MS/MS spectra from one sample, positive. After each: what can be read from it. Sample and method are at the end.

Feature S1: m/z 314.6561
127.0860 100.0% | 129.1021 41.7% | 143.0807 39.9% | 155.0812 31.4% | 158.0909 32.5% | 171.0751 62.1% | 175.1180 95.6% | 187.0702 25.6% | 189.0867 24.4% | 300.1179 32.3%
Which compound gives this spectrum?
Not annotated. Observed at 62 s.

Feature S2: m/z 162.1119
102.0909 100.0% <C5H12NO+ loss of C2H4O2> | 103.0394 75.8% <C4H7O3+ loss of C3H9N> | 103.0924 5.6% | 105.0385 3.1% | 110.0695 9.2% | 130.0957 4.3% | 162.1121 85.8% <C7H16NO3+ (precursor)>
Best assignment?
Ion formula C7H16NO3+; adduct and structure open. This scan alone may not settle the call. Observed at 58 s.

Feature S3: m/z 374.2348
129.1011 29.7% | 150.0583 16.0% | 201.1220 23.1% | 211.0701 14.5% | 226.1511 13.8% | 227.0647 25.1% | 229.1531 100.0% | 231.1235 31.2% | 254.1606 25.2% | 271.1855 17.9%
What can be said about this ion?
Unknown. Observed at 81 s.

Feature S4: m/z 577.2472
171.0742 17.3% <C5H9N5O2+•> | 187.1064 20.2% <C8H15N2O3+> | 189.0862 24.1% <C7H13N2O4+> | 215.1040 14.0% <C12H13N3O+•> | 217.0803 100.0% <C8H13N2O5+> | 227.0676 23.5% <C12H9N3O2+•> | 229.1200 29.4% <C13H15N3O+•> | 244.0895 46.8% | 262.1026 12.5% <C9H16N3O6+> | 316.1503 20.4%
Best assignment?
C22H37N6O12+; most likely C22H36N6O12 as [M+H]+. No structure assigned. Observed at 89 s.

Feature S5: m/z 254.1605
98.0592 6.8% <C5H8NO+> | 110.0701 6.7% <C5H8N3+> | 125.0701 12.6% <C6H9N2O+> | 166.1320 4.2% <C9H16N3+ loss of C2H4N2O2> | 167.1175 45.8% <C9H15N2O+ loss of C2H5N3O> | 168.1220 3.9% | 194.1274 26.0% <C10H16N3O+ loss of CH4N2O> | 195.1117 100.0% <C10H15N2O2+ loss of CH5N3> | 196.1152 12.5% | 254.1607 15.3% <C11H20N5O2+ (precursor)>
Annotation?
Tentatively Verpacamide A, NC(N)=NCCCC1NC(=O)C2CCCN2C1=O or a related isomer (C11H19N5O2, [M+H]+). Observed at 80 s.
Candidates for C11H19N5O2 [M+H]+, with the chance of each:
Verpacamide A, NC(N)=NCCCC1NC(=O)C2CCCN2C1=O (58%)
not listed (42%)

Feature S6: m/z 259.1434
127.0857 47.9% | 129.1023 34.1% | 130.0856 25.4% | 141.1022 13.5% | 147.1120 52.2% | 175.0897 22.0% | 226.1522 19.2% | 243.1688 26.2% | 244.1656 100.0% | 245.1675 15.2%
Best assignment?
Small ions: 127.0857 C6H11N2O+. Observed at 76 s.

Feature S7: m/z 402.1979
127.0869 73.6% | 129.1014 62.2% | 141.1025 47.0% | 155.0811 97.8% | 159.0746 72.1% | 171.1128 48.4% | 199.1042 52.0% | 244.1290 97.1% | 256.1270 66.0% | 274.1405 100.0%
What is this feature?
Small ions: 155.0811 C7H11N2O2+, 129.1014 C6H13N2O+. Observed at 94 s.

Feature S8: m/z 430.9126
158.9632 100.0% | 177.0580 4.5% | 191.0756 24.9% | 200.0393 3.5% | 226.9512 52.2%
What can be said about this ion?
Probably not a sample metabolite as such: salt cluster ion, C6O6F9Na4+. Observed at 55 s.

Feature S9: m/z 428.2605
128.0701 39.3% <C6H10NO2+> | 145.0962 64.7% <C6H13N2O2+> | 155.0810 54.5% <C7H11N2O2+> | 171.0754 46.4% <C7H11N2O3+> | 242.1488 100.0% <C11H20N3O3+> | 244.1292 41.6% | 255.1436 45.6% <C11H19N4O3+> | 266.1143 40.0% | 312.1652 47.3% <C13H22N5O4+> | 428.2615 92.9% <C18H34N7O5+ (precursor)>
What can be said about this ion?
C18H34N7O5+; most likely C18H33N7O5 as [M+H]+. No structure assigned. Observed at 75 s.

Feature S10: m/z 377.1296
102.0553 43.1% <C4H8NO2+> | 130.0494 15.1% <C5H8NO3+> | 133.0607 41.2% <C4H9N2O3+> | 181.0590 16.2% <C8H9N2O3+> | 182.0437 45.3% <C8H8NO4+> | 199.0690 29.2% | 217.0807 100.0% <C8H13N2O5+> | 227.0647 36.4% <C9H11N2O5+> | 244.0952 13.0% | 245.0745 25.9% <C9H13N2O6+>
Best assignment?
Tentatively Asp-Glu-Asn, NC(=O)CC(NC(=O)C(CCC(=O)O)NC(=O)C(N)CC(=O)O)C(=O)O or a related isomer (C13H20N4O9, [M+H]+). Observed at 103 s.
Candidates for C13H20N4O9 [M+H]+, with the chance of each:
Asp-Glu-Asn, NC(=O)CC(NC(=O)C(CCC(=O)O)NC(=O)C(N)CC(=O)O)C(=O)O (65%)
not listed (35%)

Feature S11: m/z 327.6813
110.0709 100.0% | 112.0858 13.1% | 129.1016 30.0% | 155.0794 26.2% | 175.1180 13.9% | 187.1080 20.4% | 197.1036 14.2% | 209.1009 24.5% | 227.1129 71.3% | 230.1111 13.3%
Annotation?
Small ions: 112.0858 C5H10N3+, 110.0709 C5H8N3+. Observed at 97 s.

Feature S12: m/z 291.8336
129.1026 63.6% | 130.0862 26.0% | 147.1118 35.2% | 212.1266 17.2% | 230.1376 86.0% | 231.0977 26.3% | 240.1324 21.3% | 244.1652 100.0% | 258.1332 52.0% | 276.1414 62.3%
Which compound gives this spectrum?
Not annotated. Observed at 111 s.

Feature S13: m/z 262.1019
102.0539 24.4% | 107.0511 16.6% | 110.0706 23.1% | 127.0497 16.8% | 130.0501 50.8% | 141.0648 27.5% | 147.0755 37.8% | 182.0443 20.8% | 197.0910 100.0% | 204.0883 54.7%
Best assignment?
Best ion formula, uncertain: C9H16N3O6+. This scan alone may not settle the call. Observed at 90 s.

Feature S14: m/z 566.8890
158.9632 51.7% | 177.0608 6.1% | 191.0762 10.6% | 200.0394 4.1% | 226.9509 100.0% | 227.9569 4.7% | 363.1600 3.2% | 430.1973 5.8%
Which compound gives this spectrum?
Likely inorganic or metal-containing ion. This scan alone may not settle the call. Observed at 57 s.

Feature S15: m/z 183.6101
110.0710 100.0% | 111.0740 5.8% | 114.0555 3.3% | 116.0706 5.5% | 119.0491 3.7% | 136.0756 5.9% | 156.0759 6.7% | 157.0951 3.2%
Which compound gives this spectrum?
Unknown. Observed at 102 s.

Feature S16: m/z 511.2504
127.0860 100.0% <C6H11N2O+> | 155.0810 85.4% <C7H11N2O2+> | 187.1067 89.4% <C8H15N2O3+> | 244.1286 18.6% <C10H18N3O4+> | 250.1173 12.5% <C12H16N3O3+> | 268.1287 25.0% | 325.1494 24.6% <C14H21N4O5+> | 357.1752 47.7% <C15H25N4O6+> | 454.2286 26.9% | 511.2516 30.8% <C22H35N6O8+ (precursor)>
Which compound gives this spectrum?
Tentatively CC(NC(=O)C1CCCN1C(=O)CNC(=O)C1CC(O)CN1C(=O)C1CCCN1C(=O)CN)C(=O)O or a related isomer (C22H34N6O8, [M+H]+). Likely class: Polypeptides. Observed at 109 s.
Candidates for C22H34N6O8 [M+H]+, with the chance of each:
CC(NC(=O)C1CCCN1C(=O)CNC(=O)C1CC(O)CN1C(=O)C1CCCN1C(=O)CN)C(=O)O (57%)
not listed (43%)

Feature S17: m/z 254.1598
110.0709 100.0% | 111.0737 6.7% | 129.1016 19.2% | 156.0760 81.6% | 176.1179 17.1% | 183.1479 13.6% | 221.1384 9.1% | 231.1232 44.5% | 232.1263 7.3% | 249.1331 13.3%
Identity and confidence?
Small ions: 156.0760 C6H10N3O2+, 129.1016 C6H13N2O+, 110.0709 C5H8N3+. Observed at 50 s.

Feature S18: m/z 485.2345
127.0861 27.2% <C6H11N2O+> | 147.0756 22.4% <C5H11N2O3+> | 155.0803 28.8% <C7H11N2O2+> | 157.0970 17.7% <C7H13N2O2+> | 171.0756 13.4% <C7H11N2O3+> | 185.0904 13.5% <C8H13N2O3+> | 244.1281 100.0% <C10H18N3O4+> | 301.1497 34.4% <C12H21N4O5+> | 414.1969 18.3% <C17H28N5O7+ loss of C3H5NO> | 485.2366 19.2% <C20H33N6O8+ (precursor)>
Identity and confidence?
Best ion formula, uncertain: C20H33N6O8+. The call may need more than this one scan. Observed at 75 s.

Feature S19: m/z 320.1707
98.0596 8.3% <C5H8NO+> | 136.0741 9.6% <C8H10NO+> | 155.0810 7.6% <C7H11N2O2+> | 175.1179 5.6% <C6H15N4O2+> | 216.1011 12.9% <C13H14NO2+> | 233.1269 46.4% <C13H17N2O2+ loss of C2H5N3O> | 234.1298 5.8% | 261.1221 100.0% <C14H17N2O3+ loss of CH5N3> | 262.1256 17.3% | 320.1703 22.1% <C15H22N5O3+ (precursor)>
What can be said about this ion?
Tentatively N=C(N)NCCCC1NC(=O)C(Cc2ccc(O)cc2)NC1=O or a related isomer (C15H21N5O3, [M+H]+). Observed at 106 s.
Candidates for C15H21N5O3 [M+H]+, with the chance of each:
N=C(N)NCCCC1NC(=O)C(Cc2ccc(O)cc2)NC1=O (66%)
not listed (34%)

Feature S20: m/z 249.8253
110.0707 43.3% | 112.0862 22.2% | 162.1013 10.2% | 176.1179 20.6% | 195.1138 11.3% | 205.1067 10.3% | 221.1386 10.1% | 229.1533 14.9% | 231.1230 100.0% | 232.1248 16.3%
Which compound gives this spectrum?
Unassigned. Observed at 65 s.

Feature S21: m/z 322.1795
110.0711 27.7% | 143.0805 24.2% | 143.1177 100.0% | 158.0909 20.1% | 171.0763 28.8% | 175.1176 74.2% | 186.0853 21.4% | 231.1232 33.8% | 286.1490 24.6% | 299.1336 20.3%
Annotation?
Small ions: 158.0909 C6H12N3O2+, 143.0805 C6H11N2O2+. Observed at 114 s.

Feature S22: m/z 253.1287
98.0598 12.4% <C5H8NO+> | 110.0708 32.0% <C5H8N3+> | 125.0702 11.0% <C6H9N2O+> | 127.0860 7.9% <C6H11N2O+> | 152.1064 15.9% <C9H14NO+> | 167.1174 18.8% <C9H15N2O+ loss of C2H2N2O2> | 169.1328 49.5% <C9H17N2O+ loss of C2N2O2> | 195.1126 100.0% <C10H15N2O2+ loss of CH2N2O> | 196.1146 10.2% | 197.1281 90.5% <C10H17N2O2+ loss of CN2O>
Identity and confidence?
Tentatively Pro-His, O=C(O)C(Cc1cnc[nH]1)NC(=O)C1CCCN1 or a related isomer (C11H16N4O3, [M+H]+). Likely class: Carboxylic acids and derivatives. Observed at 105 s.
Candidates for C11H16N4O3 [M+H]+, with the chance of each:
Pro-His, O=C(O)C(Cc1cnc[nH]1)NC(=O)C1CCCN1 (39%)
Histidylproline, NC(Cc1c[nH]cn1)C(=O)N1CCCC1C(=O)O (6%)
not listed (55%)

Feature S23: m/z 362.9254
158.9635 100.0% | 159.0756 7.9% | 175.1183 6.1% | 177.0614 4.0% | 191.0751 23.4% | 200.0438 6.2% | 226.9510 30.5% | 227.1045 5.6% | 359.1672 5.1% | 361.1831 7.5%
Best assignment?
Probably not a sample metabolite as such: salt cluster ion, C5HO6F6Na4+. Observed at 56 s.

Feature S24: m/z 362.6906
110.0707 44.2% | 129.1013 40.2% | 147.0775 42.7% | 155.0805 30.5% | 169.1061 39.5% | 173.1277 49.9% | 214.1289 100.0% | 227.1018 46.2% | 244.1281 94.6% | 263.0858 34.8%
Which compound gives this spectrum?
Small ions: 155.0805 C7H11N2O2+, 129.1013 C6H13N2O+, 110.0707 C5H8N3+. Observed at 94 s.

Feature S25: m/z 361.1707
136.0380 32.5% <C7H6NO2+> | 169.0980 44.3% | 182.0438 33.3% <C8H8NO4+> | 185.0549 69.8% <C7H9N2O4+> | 197.0995 35.6% | 203.0648 70.5% <C7H11N2O5+> | 214.1281 54.7% | 228.0505 100.0% | 245.0764 57.7% <C9H13N2O6+> | 262.1032 44.3%
Which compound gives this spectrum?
Best ion formula, uncertain: C14H25N4O7+. Observed at 74 s.

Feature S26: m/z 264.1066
102.0554 12.0% | 130.0502 34.7% | 136.0394 39.2% <C7H6NO2+> | 139.0480 14.4% | 157.0607 12.2% | 168.0661 27.2% | 185.0540 26.3% | 186.0733 11.7% | 204.0858 100.0% <C8H14NO5+ loss of C2H4O2> | 222.0958 26.2% <C8H16NO6+ loss of C2H2O>
Best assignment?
C10H18NO7+; most likely C10H17NO7 as [M+H]+. No structure assigned. This scan alone may not settle the call. Observed at 85 s.

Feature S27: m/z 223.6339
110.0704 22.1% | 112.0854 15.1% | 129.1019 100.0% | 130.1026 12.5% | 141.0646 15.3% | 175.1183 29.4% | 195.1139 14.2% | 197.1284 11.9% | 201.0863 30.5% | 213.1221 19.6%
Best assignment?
No confident match or formula. Observed at 61 s.

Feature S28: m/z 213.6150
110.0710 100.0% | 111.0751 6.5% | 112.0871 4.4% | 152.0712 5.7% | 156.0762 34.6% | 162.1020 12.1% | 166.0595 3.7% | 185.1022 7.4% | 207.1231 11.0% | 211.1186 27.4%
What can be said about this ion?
Not annotated. Observed at 50 s.

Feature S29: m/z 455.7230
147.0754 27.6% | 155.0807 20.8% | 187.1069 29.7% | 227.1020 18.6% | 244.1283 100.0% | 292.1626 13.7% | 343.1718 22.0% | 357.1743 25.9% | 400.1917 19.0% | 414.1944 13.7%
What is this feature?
Small ions: 155.0807 C7H11N2O2+, 147.0754 C5H11N2O3+. Observed at 100 s.

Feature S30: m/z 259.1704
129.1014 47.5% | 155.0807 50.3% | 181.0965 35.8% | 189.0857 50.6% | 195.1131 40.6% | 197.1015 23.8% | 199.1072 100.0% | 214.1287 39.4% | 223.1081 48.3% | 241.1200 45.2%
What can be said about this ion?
Unknown. Observed at 59 s.

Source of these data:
Source: Cutibacterium acnes
Instrument: maXis
Method: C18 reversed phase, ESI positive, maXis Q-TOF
Medium: BHI liquid medium
Material: culture supernatant XAD16 extract
Treatment: monoculture
Setting: anaerobic culture
Strain: KPA171202
Project: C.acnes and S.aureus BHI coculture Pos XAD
